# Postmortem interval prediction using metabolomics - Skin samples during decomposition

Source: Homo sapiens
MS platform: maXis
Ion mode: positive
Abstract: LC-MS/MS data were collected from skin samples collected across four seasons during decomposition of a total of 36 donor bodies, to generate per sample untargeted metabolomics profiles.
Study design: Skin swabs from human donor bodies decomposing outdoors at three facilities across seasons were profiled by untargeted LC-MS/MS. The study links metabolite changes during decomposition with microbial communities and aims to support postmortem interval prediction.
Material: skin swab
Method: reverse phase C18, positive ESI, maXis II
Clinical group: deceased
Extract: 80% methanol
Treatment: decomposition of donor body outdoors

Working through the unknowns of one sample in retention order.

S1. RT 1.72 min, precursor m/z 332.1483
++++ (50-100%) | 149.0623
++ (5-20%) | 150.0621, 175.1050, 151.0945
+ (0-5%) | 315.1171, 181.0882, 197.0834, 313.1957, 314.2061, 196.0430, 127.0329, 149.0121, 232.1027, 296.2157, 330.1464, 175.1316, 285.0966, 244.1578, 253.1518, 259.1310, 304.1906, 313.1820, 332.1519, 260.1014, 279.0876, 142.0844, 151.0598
Composition C18H22NO5+; not identified further. A better scan would help confirm this. Some main peaks are unassigned, so the spectrum may be mixed.

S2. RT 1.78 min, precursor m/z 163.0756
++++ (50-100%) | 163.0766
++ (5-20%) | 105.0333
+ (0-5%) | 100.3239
Composition C10H11O2+; not identified further. A better scan would help confirm this. Confidence 0.94.
Fragment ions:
- 105.0333 = C7H5O+ (loss of C3H6O)
- 163.0766 = C10H11O2+ precursor
Structure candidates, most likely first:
- Allyl benzoate, C=CCOC(=O)c1ccccc1 as [M+H]+ 0.13
- Benzoylacetone, CC(=O)CC(=O)c1ccccc1 as [M+H]+ 0.05
- 2-phenyl-1,3-dioxan-2-ol, OC1(c2ccccc2)OCCCO1 as [M+H-H2O]+ 0.03
- none of these 0.79

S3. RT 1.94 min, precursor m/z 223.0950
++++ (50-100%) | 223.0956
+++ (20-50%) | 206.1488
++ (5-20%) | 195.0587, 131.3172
Best ion formula, uncertain: C10H16NaO4+. A better scan would help confirm this.

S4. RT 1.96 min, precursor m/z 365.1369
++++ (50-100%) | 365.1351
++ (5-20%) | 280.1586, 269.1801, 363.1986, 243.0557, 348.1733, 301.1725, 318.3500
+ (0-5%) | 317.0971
Composition C20H22NaO5+; not identified further. Another ion of the same compound would help confirm this.

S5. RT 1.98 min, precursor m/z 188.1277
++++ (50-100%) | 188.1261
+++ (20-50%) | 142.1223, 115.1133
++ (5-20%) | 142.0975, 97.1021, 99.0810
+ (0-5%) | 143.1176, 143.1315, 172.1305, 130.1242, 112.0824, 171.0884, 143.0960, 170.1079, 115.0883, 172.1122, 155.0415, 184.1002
Tentatively 2-amino-4-oxononanoic acid, CCCCCC(=O)CC(N)C(=O)O (C9H17NO3, [M+H]+). Class: Carboxylic acids and derivatives. Confidence 0.59.
Fragment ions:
- 97.1021 = C7H13+ (loss of C2H5NO3)
- 99.0810 = C6H11O+ (loss of C3H7NO2)
- 115.1133 = C7H15O+ (loss of C2H3NO2)
- 130.1242 = C7H16NO+ (loss of C2H2O2)
- 142.1223 = C8H16NO+ (loss of CH2O2)
- 188.1261 = C9H18NO3+ precursor
Structure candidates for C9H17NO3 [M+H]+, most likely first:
- 2-amino-4-oxononanoic acid, CCCCCC(=O)CC(N)C(=O)O 0.59
- none of these 0.41

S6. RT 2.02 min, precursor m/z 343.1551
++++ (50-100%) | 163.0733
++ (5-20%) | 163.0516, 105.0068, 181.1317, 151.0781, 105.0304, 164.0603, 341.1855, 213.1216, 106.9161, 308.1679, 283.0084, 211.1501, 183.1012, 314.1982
Composition C20H23O5+; not identified further. A better scan would help confirm this. Some main peaks are unassigned, so the spectrum may be mixed.

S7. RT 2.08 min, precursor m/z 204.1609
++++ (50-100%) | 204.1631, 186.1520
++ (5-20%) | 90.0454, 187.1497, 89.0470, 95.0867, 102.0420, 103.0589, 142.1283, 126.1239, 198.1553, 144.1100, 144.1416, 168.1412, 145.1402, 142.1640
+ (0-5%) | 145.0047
Precursor loses H2O to 186.1520, 2 H2O to 168.1412, C2H4O2 to 144.1416. No confident formula. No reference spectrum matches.

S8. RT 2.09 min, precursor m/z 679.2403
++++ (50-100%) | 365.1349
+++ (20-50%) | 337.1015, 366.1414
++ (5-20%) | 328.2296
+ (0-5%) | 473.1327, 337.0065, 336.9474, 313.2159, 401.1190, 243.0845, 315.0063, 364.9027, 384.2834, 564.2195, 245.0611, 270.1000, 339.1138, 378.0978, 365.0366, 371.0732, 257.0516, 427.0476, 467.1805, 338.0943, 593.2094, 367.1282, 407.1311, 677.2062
Best ion formula, uncertain: C35H35N8O5S+. A better scan would help confirm this. Confidence 0.65.
Structure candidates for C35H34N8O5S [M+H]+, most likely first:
- [C-]#[N+]C(=Cc1cc2c(s1)-c1ccc(N(C)CCOC(=O)NCc3ccc(COc4nc(N)nc5nc[nH]c45)cc3)cc1C2(C)C)C(=O)OC 0.24
- COC(=O)C(C#N)=Cc1cc2c(s1)-c1ccc(N(C)CCOC(=O)NCc3ccc(COc4nc(N)nc5nc[nH]c45)cc3)cc1C2(C)C 0.07
- none of these 0.69

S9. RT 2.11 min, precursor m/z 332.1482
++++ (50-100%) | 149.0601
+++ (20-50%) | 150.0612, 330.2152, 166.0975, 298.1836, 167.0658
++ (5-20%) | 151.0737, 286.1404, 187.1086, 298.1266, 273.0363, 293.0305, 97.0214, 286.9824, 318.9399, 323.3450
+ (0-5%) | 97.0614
Best ion formula, uncertain: C18H22NO5+.

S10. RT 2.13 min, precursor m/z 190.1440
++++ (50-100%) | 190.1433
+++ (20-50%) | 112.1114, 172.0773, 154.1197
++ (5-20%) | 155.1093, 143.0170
Best ion formula, uncertain: C9H20NO3+.

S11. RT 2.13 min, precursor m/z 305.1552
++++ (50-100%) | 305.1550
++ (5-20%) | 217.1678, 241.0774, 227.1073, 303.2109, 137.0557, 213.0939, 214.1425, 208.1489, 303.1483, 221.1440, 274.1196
Composition C12H26NaO7+; not identified further. Another ion of the same compound would help confirm this.

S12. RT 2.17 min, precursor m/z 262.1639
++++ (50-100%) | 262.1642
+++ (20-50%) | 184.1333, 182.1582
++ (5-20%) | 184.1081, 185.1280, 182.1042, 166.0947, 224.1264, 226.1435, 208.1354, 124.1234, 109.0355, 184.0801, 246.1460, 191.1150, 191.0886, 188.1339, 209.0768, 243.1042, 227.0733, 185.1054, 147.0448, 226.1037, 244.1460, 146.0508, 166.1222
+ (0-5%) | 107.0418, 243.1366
Best ion formula, uncertain: C12H24NO5+. A better scan would help confirm this.

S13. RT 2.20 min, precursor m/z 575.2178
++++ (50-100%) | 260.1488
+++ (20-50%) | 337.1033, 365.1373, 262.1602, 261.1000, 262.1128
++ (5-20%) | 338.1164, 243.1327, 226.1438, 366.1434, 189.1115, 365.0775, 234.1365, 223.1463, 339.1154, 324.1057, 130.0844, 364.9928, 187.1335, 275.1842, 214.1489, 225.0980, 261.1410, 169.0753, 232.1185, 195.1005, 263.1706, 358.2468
Best ion formula, uncertain: C31H36NaO9+. A better scan would help confirm this. Some main peaks are unassigned, so the spectrum may be mixed.

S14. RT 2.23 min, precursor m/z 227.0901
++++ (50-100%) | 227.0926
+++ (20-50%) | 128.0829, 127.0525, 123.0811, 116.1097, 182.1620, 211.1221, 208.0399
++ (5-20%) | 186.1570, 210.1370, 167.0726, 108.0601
Best ion formula, uncertain: C11H15O5+. A better scan would help confirm this.

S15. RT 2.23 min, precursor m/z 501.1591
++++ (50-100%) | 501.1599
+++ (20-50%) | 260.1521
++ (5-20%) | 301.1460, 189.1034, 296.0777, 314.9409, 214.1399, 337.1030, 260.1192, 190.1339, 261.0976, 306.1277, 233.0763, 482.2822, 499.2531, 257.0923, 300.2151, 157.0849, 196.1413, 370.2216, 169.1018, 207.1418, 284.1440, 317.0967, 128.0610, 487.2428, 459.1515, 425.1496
Ion C20H30NaO13+, likely [M+Na]+ of C20H30O13; structure open. Another ion of the same compound would help confirm this. Confidence 0.71.
Fragment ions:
- 169.1018 = C13H13+
- 233.0763 = C11H14NaO4+
- 261.0976 = C11H17O7+
- 301.1460 = C18H21O4+
- 317.0967 = C15H18NaO6+
- 501.1599 = C20H30NaO13+ precursor

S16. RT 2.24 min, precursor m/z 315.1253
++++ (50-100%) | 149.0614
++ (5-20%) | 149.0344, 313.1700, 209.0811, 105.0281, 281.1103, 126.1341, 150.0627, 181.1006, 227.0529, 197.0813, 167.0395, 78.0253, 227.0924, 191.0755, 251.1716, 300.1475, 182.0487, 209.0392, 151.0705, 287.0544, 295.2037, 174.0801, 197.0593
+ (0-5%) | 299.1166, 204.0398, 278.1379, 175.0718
Ion C18H19O5+, likely [M+H]+ of C18H18O5; structure open. A better scan would help confirm this. Confidence 0.73.
Fragment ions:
- 149.0614 = C9H9O2+
- 181.1006 = C14H13+
- 197.0593 = C13H9O2+
- 197.0813 = C10H13O4+
- 209.0811 = C11H13O4+
- 227.0924 = C11H15O5+ (loss of C7H4)
Structure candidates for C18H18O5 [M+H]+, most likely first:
- Diethylene glycol dibenzoate, O=C(OCCOCCOC(=O)c1ccccc1)c1ccccc1 0.12
- none of these 0.88

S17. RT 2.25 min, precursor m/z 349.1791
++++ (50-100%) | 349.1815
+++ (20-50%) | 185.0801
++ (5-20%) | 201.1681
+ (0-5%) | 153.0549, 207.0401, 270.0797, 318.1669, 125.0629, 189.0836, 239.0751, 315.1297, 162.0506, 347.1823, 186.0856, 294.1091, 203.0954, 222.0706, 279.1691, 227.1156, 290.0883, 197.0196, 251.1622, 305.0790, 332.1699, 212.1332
[M+Na]+ of C14H30O8, probably heptaethylene glycol, OCCOCCOCCOCCOCCOCCOCCO. Another ion of the same compound would help confirm this. Confidence 0.81.
Fragment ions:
- 153.0549 = C8H9O3+
- 349.1815 = C14H30NaO8+ precursor

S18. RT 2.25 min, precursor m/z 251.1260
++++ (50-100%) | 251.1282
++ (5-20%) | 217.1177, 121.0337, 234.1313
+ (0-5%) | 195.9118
Best ion formula, uncertain: C12H20NaO4+. Another ion of the same compound would help confirm this.

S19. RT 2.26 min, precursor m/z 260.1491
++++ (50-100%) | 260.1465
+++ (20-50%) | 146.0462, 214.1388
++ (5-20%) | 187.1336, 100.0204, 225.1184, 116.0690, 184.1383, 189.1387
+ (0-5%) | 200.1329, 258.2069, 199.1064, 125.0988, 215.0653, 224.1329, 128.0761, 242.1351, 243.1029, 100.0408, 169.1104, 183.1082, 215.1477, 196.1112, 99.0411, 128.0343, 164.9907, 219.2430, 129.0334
Composition C12H22NO5+; not identified further. A better scan would help confirm this.
